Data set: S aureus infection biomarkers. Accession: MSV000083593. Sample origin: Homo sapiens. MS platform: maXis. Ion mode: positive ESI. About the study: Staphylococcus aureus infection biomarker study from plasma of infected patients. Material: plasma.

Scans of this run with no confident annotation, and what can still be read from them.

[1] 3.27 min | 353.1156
#1 91.0498  19 (C2H7N2O2+)
#2 102.0321  7 (C7H4N+)
#3 113.0281  7
#4 114.0351  23 (C5H8NS+)
#5 128.0513  100 (C6H10NS+)
#6 129.0557  10
#7 130.0469  11 (C5H8NO3+)
#8 136.0714  16
#9 143.0639  11 (C6H11N2S+)
#10 146.0645  7
#11 160.0401  55 (C6H10NO2S+ (C10H11NO3 lost))
#12 174.0575  52 (C7H12NO2S+ (C9H9NO3 lost))
#13 175.0589  7
#14 177.1003  12 (C10H13N2O+ (C6H8O4S lost))
#15 178.1048  10 (C7H16NO4+ (C9H5NOS lost))
#16 203.0788  7 (C11H11N2O2+ (C5H10O3S lost))
#17 217.0613  12
#18 220.0434  10 (C11H10NO2S+ (C5H11NO3 lost))
#19 229.0874  6 (C11H17O3S+ (C5H4N2O2 lost))
#20 263.1176  13 (C14H19N2OS+ (C2H2O4 lost))
#21 269.0677  6
#22 309.1249  8 (C15H21N2O3S+ (CO2 lost))
Result: Tentatively Benzylpenicilloic acid, CC1(C)SC(C(NC(=O)Cc2ccccc2)C(=O)O)NC1C(=O)O (C16H20N2O5S, [M+H]+). Class: Carboxylic acids and derivatives.
Structure candidates for C16H20N2O5S [M+H]+, most likely first: Benzylpenicilloic acid, CC1(C)SC(C(NC(=O)Cc2ccccc2)C(=O)O)NC1C(=O)O, p=0.66 | CC1(C)C(C(=O)O)N2C(=O)C(NC(=O)Cc3ccccc3)C2[SH]1O, p=0.07 | other, p=0.27

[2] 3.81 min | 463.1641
#1 114.0347  19
#2 116.0677  7
#3 144.0429  100 (C9H6NO+)
#4 145.0457  11
#5 160.0417  77 (C6H10NO2S+)
#6 161.0414  6
#7 172.0785  7 (C8H14NOS+)
#8 186.0530  69
#9 187.0557  10
#10 204.0683  7 (C8H14NO3S+)
#11 213.0597  6 (C7H9N4O4+)
#12 215.0810  18
#13 228.0803  12
#14 229.0795  6
#15 243.0753  31
#16 244.0787  7
#17 245.0374  8
#18 286.1185  15
#19 287.0172  8
#20 287.0492  26
#21 287.1214  6
#22 402.1116  6 (C19H20N3O5S+ (C2H7NO lost))
Result: Ion formula probably C21H27N4O6S+.
Structure candidates for C21H26N4O6S [M+H]+, most likely first: Cc1onc(-c2ccccc2)c1C(=O)NC(C(=O)NCCO)C1NC(C(=O)O)C(C)(C)S1 (in silico), p=0.13 | other, p=0.87

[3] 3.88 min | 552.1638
#1 113.0214  10 (C5H5O3+)
#2 128.0523  74 (C6H10NS+)
#3 129.0545  12
#4 144.0432  100 (C9H6NO+)
#5 145.0432  12 (C5H9N2OS+)
#6 159.0303  10
#7 174.0571  96 (C7H12NO2S+)
#8 186.0546  52
#9 187.0564  10
#10 203.0804  14 (C11H11N2O2+)
#11 227.0805  9
#12 244.1063  54 (C13H14N3O2+)
#13 258.0598  12
#14 286.0752  9
#15 304.0852  26
#16 330.1253  50
#17 332.0804  48
#18 333.0820  18
#19 350.0923  17
#20 376.1309  23
#21 534.1600  14
#22 552.1660  15 (C24H30N3O10S+ (precursor))
Result: Ion C24H30N3O10S+, likely [M+H]+ of C24H29N3O10S; structure open. Class: Carboxylic acids and derivatives.
Structure candidates for C24H29N3O10S [M+H]+, most likely first: Cc1onc(-c2ccccc2)c1C(=O)NCC1NC(C(=O)OC2OC(C(=O)O)C(O)C(O)C2O)C(C)(C)S1 (in silico), p=0.15 | Cc1onc(-c2ccccc2)c1C(=O)NC(C(=O)O)C1NC(C(=O)OC2OCC(O)C(O)C2O)C(C)(C)S1 (in silico), p=0.04 | other, p=0.81

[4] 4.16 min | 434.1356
#1 100.0362  5
#2 128.0518  25 (C6H10NS+)
#3 129.0520  4
#4 142.0657  31
#5 144.0433  100 (C9H6NO+)
#6 145.0434  6 (C5H9N2OS+)
#7 160.0352  6
#8 160.0740  7 (C10H10NO+)
#9 167.0530  4
#10 174.0577  37 (C7H12NO2S+)
#11 176.0521  5
#12 186.0541  34
#13 188.0737  34 (C8H14NO2S+)
#14 189.0750  7
#15 201.0640  5 (C11H9N2O2+)
#16 202.0480  14
#17 202.0990  5 (C8H16N3OS+)
#18 203.0807  9 (C11H11N2O2+)
#19 226.0993  4
#20 244.1084  12
Result: Ion formula probably C20H24N3O6S+.
Structure candidates for C20H23N3O6S [M+H]+, most likely first: COC(=O)C1NC(C(NC(=O)c2c(-c3ccccc3)noc2C)C(=O)O)SC1(C)C (in silico), p=0.12 | Cc1onc(-c2ccccc2)c1C(=O)NC(C(=O)O)C1SC(C)(C)C(C(=O)O)N1C (in silico), p=0.06 | other, p=0.82

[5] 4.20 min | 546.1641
#1 114.0351  26 (C5H8NS+)
#2 116.0682  9
#3 144.0435  71 (C9H6NO+)
#4 145.0451  9
#5 155.0118  6
#6 160.0415  100 (C6H10NO2S+)
#7 161.0422  6
#8 186.0240  9
#9 186.0531  64
#10 187.0477  9
#11 215.0811  18
#12 228.0729  15
#13 242.9972  6
#14 243.0225  11
#15 243.0773  24
#16 244.0775  12
#17 270.0862  6
#18 280.1085  7
#19 287.0474  30
#20 312.0999  7
#21 337.2529  8
#22 402.1057  24
Result: Ion formula probably C24H28N5O8S+.
Structure candidates for C24H27N5O8S [M+H]+, most likely first: Cc1onc(-c2ccccc2)c1C(=O)NC1C(=O)N2C1SC(C)(C)C2C(=O)NC(C(=O)O)C(O)CC(N)=O (in silico), p=0.13 | other, p=0.87

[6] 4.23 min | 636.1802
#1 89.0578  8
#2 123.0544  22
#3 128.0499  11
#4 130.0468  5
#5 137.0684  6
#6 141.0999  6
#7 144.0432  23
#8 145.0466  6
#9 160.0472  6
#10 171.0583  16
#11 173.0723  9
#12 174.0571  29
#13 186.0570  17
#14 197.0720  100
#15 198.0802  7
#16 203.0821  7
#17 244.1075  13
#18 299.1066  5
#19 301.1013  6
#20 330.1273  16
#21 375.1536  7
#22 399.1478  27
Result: By mass alone: 89.0578 C4H9O2+.

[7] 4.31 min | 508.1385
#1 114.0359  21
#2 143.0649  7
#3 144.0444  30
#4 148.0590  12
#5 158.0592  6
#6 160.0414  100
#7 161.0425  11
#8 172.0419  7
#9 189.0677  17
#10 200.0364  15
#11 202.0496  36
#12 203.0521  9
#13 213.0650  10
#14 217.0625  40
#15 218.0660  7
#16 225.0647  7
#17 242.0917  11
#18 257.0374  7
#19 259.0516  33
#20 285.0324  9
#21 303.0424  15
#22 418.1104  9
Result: Tentative formulas, best first: C25H27NNaO7S+ (100% of fragment height).

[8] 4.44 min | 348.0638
#1 111.0541  82 (C5H7N2O+)
#2 112.0390  12 (C5H6NO2+)
#3 112.0570  4
#4 137.0330  100 (C6H5N2O2+)
#5 138.0369  7
#6 153.0000  8 (C7H5O2S+ (C8H9N3O3 lost))
#7 164.0180  4
#8 168.9951  6 (C7H5O3S+ (C8H9N3O2 lost))
#9 180.0745  13 (C8H10N3O2+ (C7H4O3S lost))
#10 210.0208  10 (C9H8NO3S+ (C6H6N2O2 lost))
#11 241.0989  5
#12 255.1124  7
#13 283.1066  4
Result: Tentatively 5'-Hydroxypiroxicam, CN1C(C(=O)Nc2ccc(O)cn2)=C(O)c2ccccc2S1(=O)=O (C15H13N3O5S, [M+H]+). Class: Benzothiazines.
Structure candidates for C15H13N3O5S [M+H]+, most likely first: 5'-Hydroxypiroxicam, CN1C(C(=O)Nc2ccc(O)cn2)=C(O)c2ccccc2S1(=O)=O, p=0.53 | CN1C(C(=O)Nc2ncccc2O)=C(O)c2ccccc2S1(=O)=O, p=0.19 | CN1C(C(=O)N=c2ccccn2O)=C(O)c2ccccc2S1(=O)=O, p=0.06 | CN1C(C(=O)Nc2cc(=O)cc[nH]2)=C(O)c2ccccc2S1(=O)=O, p=0.04 | other, p=0.18
